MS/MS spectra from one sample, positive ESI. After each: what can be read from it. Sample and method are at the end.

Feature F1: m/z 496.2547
461.215: 100
429.193: 67 <C24H29O7+ (CH9NO2 lost)>
447.212: 63
401.200: 61
121.101: 59 <C9H13+>
119.086: 59 <C9H11+>
145.102: 59 <C11H13+>
135.081: 59 <C9H11O+>
95.049: 58 <C6H7O+>
369.171: 58 <C22H25O5+>
107.086: 58 <C8H11+>
383.186: 57 <C23H27O5+>
93.070: 55 <C7H9+>
341.175: 55
123.081: 53 <C8H11O+>
479.237: 53
109.065: 53 <C7H9O+>
99.044: 52 <C5H7O2+>
133.101: 51 <C10H13+>
187.112: 51 <C13H15O+>
83.050: 50 <C5H7O+>
447.161: 50
309.149: 46
323.165: 46
327.160: 44
161.097: 43 <C11H13O+>
109.101: 43 <C8H13+>
191.107: 43 <C12H15O2+>
Result: Likely formula C25H34O9 ([M+NH4]+, ion C25H38NO9+). RT = 8.7 min

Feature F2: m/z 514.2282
192.139: 100 <C12H18NO+>
119.049: 28 <C8H7O+>
465.173: 22
109.065: 21 <C7H9O+>
99.044: 21 <C5H7O2+>
387.140: 21
447.164: 18
479.176: 17
95.049: 17 <C6H7O+>
359.150: 17
429.196: 16
327.123: 16
123.081: 16 <C8H11O+>
119.086: 15 <C9H11+>
405.148: 15
95.086: 15 <C7H11+>
135.081: 15 <C9H11O+>
165.091: 14 <C10H13O2+>
461.221: 14
107.085: 14 <C8H11+>
387.186: 13 <C15H31O11+>
245.118: 13 <C15H17O3+>
369.169: 13 <C22H25O5+>
419.166: 13
109.101: 13 <C8H13+>
121.101: 13 <C9H13+>
131.071: 13 <C6H11O3+>
163.076: 13 <C10H11O2+>
Result: Best ion formula, uncertain: C24H36NO11+. A better scan would help confirm this. RT = 7.9 min

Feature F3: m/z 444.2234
395.172: 100
377.159: 87 <C20H25O7+ (CH9NO2 lost)>
317.139: 86 <C18H21O5+>
409.185: 81 <C21H29O8+ (H2O + NH3 lost)>
349.165: 75 <C19H25O6+ (C2H9NO3 lost)>
335.150: 66 <C18H23O6+>
363.144: 63 <C19H23O7+ (C2H11NO2 lost)>
345.134: 59 <C19H21O6+ (C2H13NO3 lost)>
289.144: 59
331.155: 54 <C19H23O5+>
303.123: 54
257.118: 52
275.128: 51
271.133: 51
367.178: 50
299.128: 50 <C18H19O4+>
229.123: 49 <C15H17O2+>
109.065: 48 <C7H9O+>
107.086: 46 <C8H11+>
215.108: 46 <C14H15O2+>
285.113: 46
121.101: 43 <C9H13+>
331.191: 43 <C20H27O4+>
377.198: 42
161.096: 41 <C11H13O+>
233.117: 41 <C14H17O3+>
359.149: 41 <C20H23O6+ (CH11NO3 lost)>
201.091: 40 <C13H13O2+>
Result: Likely formula C21H30O9 ([M+NH4]+, ion C21H34NO9+). RT = 8.3 min

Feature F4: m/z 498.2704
449.175: 100
343.155: 72
403.171: 67
107.086: 67 <C8H11+>
371.146: 66
463.194: 62
119.086: 61 <C9H11+>
389.157: 59
121.101: 58 <C9H13+>
109.065: 57 <C7H9O+>
431.219: 56
95.049: 56 <C6H7O+>
93.070: 53 <C7H9+>
371.189: 52
431.158: 52
123.081: 51 <C8H11O+>
173.096: 51 <C12H13O+>
149.097: 51 <C10H13O+>
95.086: 51 <C7H11+>
133.101: 51 <C10H13+>
297.149: 51
329.139: 49
81.070: 47 <C6H9+>
325.143: 46
203.108: 46 <C13H15O2+>
311.128: 46
191.106: 45 <C12H15O2+>
135.080: 45 <C9H11O+>
Result: Best ion formula, uncertain: C25H40NO9+. RT = 8.6 min

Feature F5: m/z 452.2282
417.190: 100
403.173: 100
435.198: 94
357.170: 94 <C21H25O5+ (C2H9NO3 lost)>
235.096: 90 <C13H15O4+>
385.164: 84 <C22H25O6+ (CH9NO2 lost)>
87.044: 75 <C4H7O2+>
417.231: 74
375.180: 65 <C21H27O6+ (C2H7NO2 lost)>
325.144: 64 <C20H21O4+>
297.149: 62
329.175: 62 <C20H25O4+>
343.155: 55 <C20H23O5+>
311.165: 55 <C20H23O3+>
389.195: 53 <C22H29O6+ (CH5NO2 lost)>
149.097: 53 <C10H13O+>
339.160: 52 <C21H23O4+>
81.070: 51 <C6H9+>
107.086: 51 <C8H11+>
119.086: 50 <C9H11+>
93.070: 49 <C7H9+>
385.204: 49
121.101: 49 <C9H13+>
269.154: 47 <C18H21O2+>
339.197: 47 <C22H27O3+>
95.086: 45 <C7H11+>
135.081: 45 <C9H11O+>
357.207: 44 <C22H29O4+ (CH5NO4 lost)>
Result: Likely formula C23H30O8 ([M+NH4]+, ion C23H34NO8+). RT = 8.9 min

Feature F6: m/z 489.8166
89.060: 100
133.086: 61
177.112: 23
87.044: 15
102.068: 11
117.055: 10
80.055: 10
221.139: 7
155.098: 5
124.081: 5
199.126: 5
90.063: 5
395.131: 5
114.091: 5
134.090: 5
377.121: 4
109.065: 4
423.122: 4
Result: Fragments with one fitting formula: 133.086 C6H13O3+, 117.055 C5H9O3+, 89.060 C4H9O2+, 87.044 C4H7O2+. Often a marker: 133.086 (polyethylene glycol unit), 89.060 (polyethylene glycol unit); isomers are possible. Formula: undetermined. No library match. RT = 5.5 min

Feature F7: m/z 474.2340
407.172: 100 <C21H27O8+ (CH9NO2 lost)>
425.186: 90
379.178: 81
315.123: 78
347.150: 74 <C19H23O6+>
375.144: 74 <C20H23O7+ (C2H13NO3 lost)>
287.128: 67
439.201: 66
393.156: 66 <C20H25O8+ (C2H11NO2 lost)>
365.161: 63 <C19H25O7+>
109.065: 62 <C7H9O+>
95.049: 62 <C6H7O+>
107.086: 60 <C8H11+>
123.081: 58 <C8H11O+>
135.081: 57 <C9H11O+>
333.134: 57
301.144: 57
273.113: 55
361.166: 55 <C20H25O6+>
319.155: 52
245.117: 52 <C15H17O3+>
329.139: 52 <C19H21O5+>
179.107: 51 <C11H15O2+>
227.109: 50
231.102: 50 <C14H15O3+>
259.133: 50 <C16H19O3+>
99.044: 50 <C5H7O2+>
389.158: 49
Result: Best ion formula, uncertain: C22H36NO10+. RT = 8.2 min

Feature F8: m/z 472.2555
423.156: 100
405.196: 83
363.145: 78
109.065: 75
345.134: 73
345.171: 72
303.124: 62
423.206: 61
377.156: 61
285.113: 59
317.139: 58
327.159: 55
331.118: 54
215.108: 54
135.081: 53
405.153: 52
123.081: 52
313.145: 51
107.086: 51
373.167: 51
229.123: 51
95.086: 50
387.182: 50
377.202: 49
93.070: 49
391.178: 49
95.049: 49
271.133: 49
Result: Best ion formula, uncertain: C23H38NO9+. Another ion of the same compound would help confirm this. RT = 8.7 min

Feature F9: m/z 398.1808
363.181: 100
363.143: 84 <C19H23O7+ (H2O + NH3 lost)>
381.154: 75 <C19H25O8+ (NH3 lost)>
345.171: 71
303.123: 66 <C17H19O5+ (C2H9NO3 lost)>
349.128: 61 <C18H21O7+ (CH7NO lost)>
335.149: 59 <C18H23O6+ (CH5NO2 lost)>
317.175: 55
381.192: 55
303.160: 46 <C18H23O4+ (CH5NO4 lost)>
285.149: 44 <C18H21O3+>
331.118: 42 <C18H19O6+ (CH9NO2 lost)>
331.155: 42
317.139: 41 <C18H21O5+ (CH7NO3 lost)>
321.134: 41 <C17H21O6+ (C2H7NO2 lost)>
275.128: 40 <C16H19O4+>
257.117: 40 <C16H17O3+>
335.186: 36
285.113: 36 <C17H17O4+>
349.166: 36
229.123: 34 <C15H17O2+>
243.102: 33
243.138: 32 <C16H19O2+>
289.144: 31 <C17H21O4+>
215.107: 31 <C14H15O2+>
257.154: 31 <C17H21O2+>
299.164: 31
321.170: 29 <C18H25O5+ (CH3NO3 lost)>
Result: Likely formula C19H24O8 ([M+NH4]+, ion C19H28NO8+). RT = 6.8 min

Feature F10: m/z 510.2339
475.187: 100
461.181: 91 <C24H29O9+ (CH7NO lost)>
443.164: 70
415.171: 65
95.049: 59 <C6H7O+>
397.161: 59
457.230: 55
109.065: 52 <C7H9O+>
355.154: 50
383.149: 49 <C22H23O6+>
337.143: 47
173.096: 46 <C12H13O+>
295.133: 45
119.086: 44 <C9H11+>
475.241: 44
369.169: 43 <C22H25O5+>
157.101: 42 <C12H13+>
429.189: 42
95.086: 42 <C7H11+>
159.117: 41 <C12H15+>
161.096: 41 <C11H13O+>
189.091: 41 <C12H13O2+>
203.107: 41 <C13H15O2+>
145.101: 41 <C11H13+>
93.070: 40 <C7H9+>
99.044: 40 <C5H7O2+>
159.080: 40 <C11H11O+>
217.123: 40 <C14H17O2+>
Result: Best ion formula, uncertain: C25H36NO10+. RT = 7.7 min

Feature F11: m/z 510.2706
299.129: 100
89.060: 39 <C4H9O2+>
135.081: 37 <C9H11O+>
133.086: 23 <C6H13O3+>
107.086: 21 <C8H11+>
114.092: 21 <C6H12NO+>
475.241: 19
443.213: 19
121.101: 19 <C9H13+>
95.086: 18 <C7H11+>
109.065: 18 <C7H9O+>
338.244: 18
95.049: 17 <C6H7O+>
493.253: 16
99.044: 16 <C5H7O2+>
109.101: 15 <C8H13+>
145.101: 15 <C11H13+>
119.086: 15 <C9H11+>
461.169: 15
415.165: 14
173.096: 14 <C12H13O+>
191.107: 14 <C12H15O2+>
133.101: 14 <C10H13+>
81.070: 14 <C6H9+>
149.096: 14 <C10H13O+>
355.154: 14
415.220: 13 <C20H33NO8+•>
171.117: 13 <C13H15+>
Result: Best ion formula, uncertain: C26H40NO9+. Another ion of the same compound would help confirm this. RT = 8.8 min

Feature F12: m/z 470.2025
403.176: 100
435.208: 81
343.155: 77 <C20H23O5+>
357.171: 75 <C21H25O5+>
375.181: 73 <C21H27O6+ (CH5NO4 lost)>
421.149: 69 <C21H25O9+ (CH7NO lost)>
421.198: 68
385.165: 66
375.144: 65 <C20H23O7+ (C2H9NO3 lost)>
315.123: 56
99.044: 53 <C5H7O2+>
325.144: 53 <C20H21O4+>
315.159: 53 <C19H23O4+>
343.118: 53 <C19H19O6+>
301.144: 52 <C18H21O4+>
329.175: 50 <C20H25O4+>
361.128: 50 <C19H21O7+>
417.188: 49
311.128: 48 <C19H19O4+>
287.128: 46 <C17H19O4+>
269.118: 45
347.150: 44 <C19H23O6+>
297.149: 43 <C19H21O3+>
371.149: 42 <C21H23O6+ (CH9NO4 lost)>
297.113: 42
361.166: 42 <C20H25O6+>
173.096: 41 <C12H13O+>
403.136: 41
Result: Likely formula C22H28O10 ([M+NH4]+, ion C22H32NO10+). RT = 7.7 min

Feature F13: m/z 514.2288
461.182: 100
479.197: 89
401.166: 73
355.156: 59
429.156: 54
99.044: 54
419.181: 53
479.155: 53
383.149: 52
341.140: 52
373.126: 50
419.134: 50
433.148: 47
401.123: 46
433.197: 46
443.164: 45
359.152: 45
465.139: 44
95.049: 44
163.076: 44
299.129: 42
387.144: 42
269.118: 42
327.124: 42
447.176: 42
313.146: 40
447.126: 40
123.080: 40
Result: The ion is C24H36NO11+. RT = 5.8 min

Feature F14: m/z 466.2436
417.190: 100
431.198: 97
399.176: 90
371.223: 84 <C23H31O4+ (CH5NO4 lost)>
449.216: 78
371.185: 77 <C22H27O5+ (C2H9NO3 lost)>
357.170: 76 <C21H25O5+>
339.160: 76 <C21H23O4+>
311.164: 67
95.086: 64 <C7H11+>
107.086: 63 <C8H11+>
133.101: 63 <C10H13+>
431.248: 59
119.086: 58 <C9H11+>
121.102: 58 <C9H13+>
109.065: 57 <C7H9O+>
353.212: 56 <C23H29O3+>
159.117: 56 <C12H15+>
413.239: 54
389.197: 53 <C22H29O6+ (C2H7NO2 lost)>
171.117: 53 <C13H15+>
135.081: 52 <C9H11O+>
123.081: 52 <C8H11O+>
81.070: 52 <C6H9+>
105.070: 51 <C8H9+>
157.102: 51 <C12H13+>
145.102: 50 <C11H13+>
173.097: 48 <C12H13O+>
Result: Best ion formula, uncertain: C24H36NO8+. RT = 9.4 min

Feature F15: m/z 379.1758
379.174: 100 <precursor>
301.144: 69 <C18H21O4+ (C2H6O3 lost)>
241.123: 67 <C16H17O2+>
361.202: 61
119.086: 58 <C9H11+>
171.117: 56 <C13H15+>
157.101: 54 <C12H13+>
199.112: 53 <C14H15O+>
259.133: 53 <C16H19O3+>
255.139: 52 <C17H19O2+>
107.086: 51 <C8H11+>
347.149: 51 <C19H23O6+ (CH4O lost)>
329.138: 51 <C19H21O5+ (CH6O2 lost)>
343.191: 51
227.108: 50 <C15H15O2+>
301.180: 49 <C19H25O3+ (CH2O4 lost)>
145.101: 48 <C11H13+>
329.176: 48
159.117: 48 <C12H15+>
287.128: 48 <C17H19O4+ (C3H8O3 lost)>
213.128: 48 <C15H17O+>
81.070: 46 <C6H9+>
135.081: 46 <C9H11O+>
121.101: 45 <C9H13+>
93.070: 45 <C7H9+>
123.080: 45 <C8H11O+>
185.133: 44 <C14H17+>
273.149: 44 <C17H21O3+>
Result: Likely formula C20H26O7 ([M+H]+, ion C20H27O7+). RT = 8.4 min

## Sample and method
Source given for the study: environmental samples
Acquired on: Q Exactive
Study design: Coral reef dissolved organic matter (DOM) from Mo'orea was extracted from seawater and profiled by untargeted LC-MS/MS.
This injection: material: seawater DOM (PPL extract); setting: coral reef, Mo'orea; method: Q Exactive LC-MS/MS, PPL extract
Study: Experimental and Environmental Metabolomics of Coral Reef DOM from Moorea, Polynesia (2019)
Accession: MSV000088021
